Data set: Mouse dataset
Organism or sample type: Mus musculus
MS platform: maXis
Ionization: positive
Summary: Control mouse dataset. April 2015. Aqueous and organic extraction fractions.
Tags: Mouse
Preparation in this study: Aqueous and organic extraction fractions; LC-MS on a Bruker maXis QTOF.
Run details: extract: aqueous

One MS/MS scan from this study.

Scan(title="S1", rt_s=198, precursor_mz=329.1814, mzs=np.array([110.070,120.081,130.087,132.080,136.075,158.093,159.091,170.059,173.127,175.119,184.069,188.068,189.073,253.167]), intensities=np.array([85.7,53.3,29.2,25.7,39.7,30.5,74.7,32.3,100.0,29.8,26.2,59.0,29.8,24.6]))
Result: Tentative composition C14H25N4O5+. The call may need more than this one scan. (p = 0.70).
Possible structures for C14H24N4O5 [M+H]+ (probability): Asn-Val-Pro, CC(C)C(NC(=O)C(N)CC(N)=O)C(=O)N1CCCC1C(=O)O: 29%; not listed: 71%
Fragment ions: 175.119: C6H15N4O2+; 173.127: C8H17N2O2+; 170.059: C11H8NO+; 159.091: C10H11N2+; 136.075: C8H10NO+; 132.080: C9H10N+; 130.087: C6H12NO2+; 110.070: C5H8N3+
